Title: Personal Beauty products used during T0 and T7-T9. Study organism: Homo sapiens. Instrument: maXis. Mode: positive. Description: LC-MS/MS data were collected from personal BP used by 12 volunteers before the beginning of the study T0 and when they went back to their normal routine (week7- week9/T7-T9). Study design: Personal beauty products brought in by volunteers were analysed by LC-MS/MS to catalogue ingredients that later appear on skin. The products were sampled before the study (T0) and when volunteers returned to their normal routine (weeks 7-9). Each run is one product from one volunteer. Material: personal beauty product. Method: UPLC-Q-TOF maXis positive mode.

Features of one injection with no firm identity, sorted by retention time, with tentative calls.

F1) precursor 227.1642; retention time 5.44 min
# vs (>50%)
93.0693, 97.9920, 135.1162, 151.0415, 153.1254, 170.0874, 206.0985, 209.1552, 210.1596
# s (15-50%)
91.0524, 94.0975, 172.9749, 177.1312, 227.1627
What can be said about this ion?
Tentatively Methyl dihydrojasmonate, CCCCCC1C(=O)CCC1CC(=O)OC or a related isomer (C13H22O3, [M+H]+). Some main peaks are unassigned, so the spectrum may be mixed.

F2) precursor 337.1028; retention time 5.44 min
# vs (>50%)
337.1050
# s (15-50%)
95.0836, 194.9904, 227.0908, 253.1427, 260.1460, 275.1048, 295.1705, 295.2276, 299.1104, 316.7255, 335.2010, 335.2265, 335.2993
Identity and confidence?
Best ion formula, uncertain: C18H18NaO5+. Another ion of the same compound would help confirm this. Some main peaks are unassigned, so the spectrum may be mixed.

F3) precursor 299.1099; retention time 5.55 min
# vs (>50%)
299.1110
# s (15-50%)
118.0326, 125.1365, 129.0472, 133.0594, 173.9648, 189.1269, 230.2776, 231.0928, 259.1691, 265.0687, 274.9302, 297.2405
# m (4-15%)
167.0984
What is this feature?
Composition C12H20NaO7+; not identified further. Another ion of the same compound would help confirm this. Some main peaks are unassigned, so the spectrum may be mixed.

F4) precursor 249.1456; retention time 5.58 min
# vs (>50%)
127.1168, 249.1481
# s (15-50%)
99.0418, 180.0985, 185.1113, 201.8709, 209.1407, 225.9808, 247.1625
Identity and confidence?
Composition C13H22NaO3+; not identified further. Another ion of the same compound would help confirm this. Some main peaks are unassigned, so the spectrum may be mixed.

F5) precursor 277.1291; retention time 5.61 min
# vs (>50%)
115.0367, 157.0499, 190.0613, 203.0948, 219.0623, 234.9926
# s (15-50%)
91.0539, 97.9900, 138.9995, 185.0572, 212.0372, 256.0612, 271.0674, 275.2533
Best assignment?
Triethyl citrate, CCOC(=O)CC(O)(CC(=O)OCC)C(=O)OCC; C12H20O7, [M+H]+. No standard was run. Some main peaks are unassigned, so the spectrum may be mixed.

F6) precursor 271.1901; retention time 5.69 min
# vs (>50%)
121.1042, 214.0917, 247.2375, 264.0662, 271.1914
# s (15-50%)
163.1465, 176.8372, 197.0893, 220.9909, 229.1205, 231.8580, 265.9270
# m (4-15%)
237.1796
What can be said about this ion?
Best ion formula, uncertain: C15H27O4+. Some main peaks are unassigned, so the spectrum may be mixed.

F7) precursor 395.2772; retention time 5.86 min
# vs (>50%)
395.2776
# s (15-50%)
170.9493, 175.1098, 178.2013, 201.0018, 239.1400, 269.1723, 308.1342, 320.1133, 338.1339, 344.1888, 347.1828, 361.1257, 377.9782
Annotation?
Best ion formula, uncertain: C21H40NaO5+. Another ion of the same compound would help confirm this. Some main peaks are unassigned, so the spectrum may be mixed.

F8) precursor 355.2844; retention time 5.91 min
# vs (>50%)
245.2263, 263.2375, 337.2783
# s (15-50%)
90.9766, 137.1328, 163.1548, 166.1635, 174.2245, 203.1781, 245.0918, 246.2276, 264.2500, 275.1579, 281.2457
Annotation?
Small ions: 163.1548 C6H19N4O+, 137.1328 C10H17+.

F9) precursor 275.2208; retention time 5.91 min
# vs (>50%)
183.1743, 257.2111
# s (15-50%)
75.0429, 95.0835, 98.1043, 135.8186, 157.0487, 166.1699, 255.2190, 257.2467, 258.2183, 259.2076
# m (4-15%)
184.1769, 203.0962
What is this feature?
A weak lead: MG 12:0, C15H30O4, [M+H]+.

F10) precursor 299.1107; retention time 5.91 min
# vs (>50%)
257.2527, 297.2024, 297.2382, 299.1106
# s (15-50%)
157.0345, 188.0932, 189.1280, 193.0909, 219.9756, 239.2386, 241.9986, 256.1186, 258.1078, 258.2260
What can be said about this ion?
Best ion formula, uncertain: C12H20NaO7+. Another ion of the same compound would help confirm this. Some main peaks are unassigned, so the spectrum may be mixed.

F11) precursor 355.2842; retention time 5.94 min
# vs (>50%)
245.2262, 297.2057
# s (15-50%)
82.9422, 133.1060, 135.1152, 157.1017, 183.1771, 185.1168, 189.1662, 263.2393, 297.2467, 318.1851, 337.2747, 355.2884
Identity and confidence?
A weak lead: MG 18:2, C21H38O4, [M+H]+. Some main peaks are unassigned, so the spectrum may be mixed.

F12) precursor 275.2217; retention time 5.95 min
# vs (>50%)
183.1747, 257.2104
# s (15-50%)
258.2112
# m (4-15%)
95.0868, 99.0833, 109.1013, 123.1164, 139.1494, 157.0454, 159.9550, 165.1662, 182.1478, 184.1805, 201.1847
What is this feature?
Likely the lipid MG 12:0 (C15H30O4, [M+H]+). (p = 0.88).
Assigned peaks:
  257.2104: C15H29O3+ (loss of H2O)
  201.1847: C12H25O2+ (loss of C3H6O2)
  183.1747: C12H23O+ (loss of C3H8O3)
  139.1494: C10H19+ (loss of C5H12O4)
  123.1164: C9H15+ (loss of C6H16O4)
  109.1013: C8H13+ (loss of C7H18O4)
  95.0868: C7H11+ (loss of C8H20O4)

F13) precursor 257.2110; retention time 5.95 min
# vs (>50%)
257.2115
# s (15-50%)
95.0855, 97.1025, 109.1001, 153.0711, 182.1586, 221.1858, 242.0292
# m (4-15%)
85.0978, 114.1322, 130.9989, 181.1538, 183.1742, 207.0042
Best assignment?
Best ion formula, uncertain: C15H29O3+. A better scan would help confirm this.

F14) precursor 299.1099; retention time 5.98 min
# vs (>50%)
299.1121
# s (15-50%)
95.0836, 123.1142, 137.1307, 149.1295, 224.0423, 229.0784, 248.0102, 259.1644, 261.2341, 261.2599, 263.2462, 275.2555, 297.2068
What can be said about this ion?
Best ion formula, uncertain: C12H20NaO7+. Another ion of the same compound would help confirm this. Some main peaks are unassigned, so the spectrum may be mixed.

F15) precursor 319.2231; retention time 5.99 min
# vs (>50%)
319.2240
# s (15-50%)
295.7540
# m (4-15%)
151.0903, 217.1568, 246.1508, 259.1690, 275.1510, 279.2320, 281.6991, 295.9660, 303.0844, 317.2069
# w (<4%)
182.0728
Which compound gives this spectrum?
Best ion formula, uncertain: C18H32NaO3+. Another ion of the same compound would help confirm this.

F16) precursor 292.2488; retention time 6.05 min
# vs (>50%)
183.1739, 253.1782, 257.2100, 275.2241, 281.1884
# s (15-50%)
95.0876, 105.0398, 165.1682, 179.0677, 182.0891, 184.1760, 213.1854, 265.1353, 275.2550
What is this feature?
A weak lead: MG 12:0, C15H30O4, [M+NH4]+. Some main peaks are unassigned, so the spectrum may be mixed.

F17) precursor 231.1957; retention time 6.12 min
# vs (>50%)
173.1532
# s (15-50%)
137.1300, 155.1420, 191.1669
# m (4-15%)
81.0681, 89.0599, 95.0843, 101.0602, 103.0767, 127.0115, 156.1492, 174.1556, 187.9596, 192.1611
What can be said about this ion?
C13H27O3+; most likely C13H26O3 as [M+H]+. No structure assigned. (p = 0.75).
Assigned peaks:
  173.1532: C10H21O2+ (loss of C3H6O)
  155.1420: C10H19O+ (loss of C3H8O2)
  103.0767: C5H11O2+ (loss of C8H16O)
  101.0602: C5H9O2+ (loss of C8H18O)
  95.0843: C7H11+ (loss of C6H16O3)
Chance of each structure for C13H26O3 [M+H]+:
  1-hydroxypropyl decanoate, CCCCCCCCCC(=O)OC(O)CC (14%)
  2-hydroxypropyl decanoate, CCCCCCCCCC(=O)OCC(C)O (5%)
  1-hydroxypropan-2-yl decanoate, CCCCCCCCCC(=O)OC(C)CO (5%)
  none of these (76%)

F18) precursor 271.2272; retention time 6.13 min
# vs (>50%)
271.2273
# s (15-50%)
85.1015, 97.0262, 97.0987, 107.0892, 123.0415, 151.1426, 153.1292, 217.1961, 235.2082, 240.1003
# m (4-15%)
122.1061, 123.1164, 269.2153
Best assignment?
Composition C16H31O3+; not identified further. A better scan would help confirm this. Some main peaks are unassigned, so the spectrum may be mixed.

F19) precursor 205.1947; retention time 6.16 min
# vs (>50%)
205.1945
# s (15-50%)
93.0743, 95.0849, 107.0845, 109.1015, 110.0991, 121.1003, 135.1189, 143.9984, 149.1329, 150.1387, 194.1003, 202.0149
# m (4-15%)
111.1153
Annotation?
Composition C15H25+; not identified further.

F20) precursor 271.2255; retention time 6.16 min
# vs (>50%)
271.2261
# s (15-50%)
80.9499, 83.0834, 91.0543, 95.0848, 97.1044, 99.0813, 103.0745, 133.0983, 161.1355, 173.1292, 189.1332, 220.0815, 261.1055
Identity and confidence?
Best ion formula, uncertain: C16H31O3+. A better scan would help confirm this. Some main peaks are unassigned, so the spectrum may be mixed.

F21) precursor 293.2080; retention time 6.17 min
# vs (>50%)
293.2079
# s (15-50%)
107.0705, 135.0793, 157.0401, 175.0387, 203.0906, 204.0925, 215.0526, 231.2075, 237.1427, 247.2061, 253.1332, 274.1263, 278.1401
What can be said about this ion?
Best ion formula, uncertain: C16H30NaO3+. Another ion of the same compound would help confirm this.

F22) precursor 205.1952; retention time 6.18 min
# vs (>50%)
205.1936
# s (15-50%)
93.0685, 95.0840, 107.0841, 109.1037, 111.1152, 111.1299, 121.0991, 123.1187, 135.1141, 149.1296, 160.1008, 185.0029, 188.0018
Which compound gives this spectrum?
Composition C15H25+; not identified further. Some main peaks are unassigned, so the spectrum may be mixed.

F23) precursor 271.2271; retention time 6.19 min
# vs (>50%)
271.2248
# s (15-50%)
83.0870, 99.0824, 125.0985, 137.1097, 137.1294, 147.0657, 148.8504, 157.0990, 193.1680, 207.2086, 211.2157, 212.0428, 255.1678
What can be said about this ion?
Best ion formula, uncertain: C16H31O3+. Some main peaks are unassigned, so the spectrum may be mixed.

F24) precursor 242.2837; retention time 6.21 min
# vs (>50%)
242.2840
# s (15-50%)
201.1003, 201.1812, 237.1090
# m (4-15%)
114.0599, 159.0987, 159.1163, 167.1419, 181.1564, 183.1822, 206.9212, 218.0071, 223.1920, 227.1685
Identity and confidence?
Best ion formula, uncertain: C16H36N+. A better scan would help confirm this.

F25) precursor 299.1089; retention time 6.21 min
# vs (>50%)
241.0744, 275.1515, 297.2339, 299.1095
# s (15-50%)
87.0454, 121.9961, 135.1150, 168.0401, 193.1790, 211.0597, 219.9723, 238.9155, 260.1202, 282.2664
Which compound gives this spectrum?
Best ion formula, uncertain: C12H20NaO7+. Another ion of the same compound would help confirm this.

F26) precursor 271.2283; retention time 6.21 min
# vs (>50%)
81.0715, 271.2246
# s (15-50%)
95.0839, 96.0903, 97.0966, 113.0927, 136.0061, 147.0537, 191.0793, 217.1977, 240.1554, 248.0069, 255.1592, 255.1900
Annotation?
Best ion formula, uncertain: C16H31O3+. A better scan would help confirm this. Some main peaks are unassigned, so the spectrum may be mixed.

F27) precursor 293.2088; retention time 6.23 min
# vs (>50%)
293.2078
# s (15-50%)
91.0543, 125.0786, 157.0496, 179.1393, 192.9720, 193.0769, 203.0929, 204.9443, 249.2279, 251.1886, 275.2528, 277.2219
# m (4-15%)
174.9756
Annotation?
Best ion formula, uncertain: C16H30NaO3+. Another ion of the same compound would help confirm this. Some main peaks are unassigned, so the spectrum may be mixed.

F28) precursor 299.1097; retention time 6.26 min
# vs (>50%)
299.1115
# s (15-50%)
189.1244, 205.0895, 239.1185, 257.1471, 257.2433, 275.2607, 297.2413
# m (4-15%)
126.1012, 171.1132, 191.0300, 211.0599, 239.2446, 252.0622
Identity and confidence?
Composition C12H20NaO7+; not identified further. Another ion of the same compound would help confirm this.

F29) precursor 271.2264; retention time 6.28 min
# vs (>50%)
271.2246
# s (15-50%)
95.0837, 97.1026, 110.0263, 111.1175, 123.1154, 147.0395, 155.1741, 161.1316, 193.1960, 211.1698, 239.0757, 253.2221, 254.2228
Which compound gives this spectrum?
Best ion formula, uncertain: C16H31O3+. Some main peaks are unassigned, so the spectrum may be mixed.
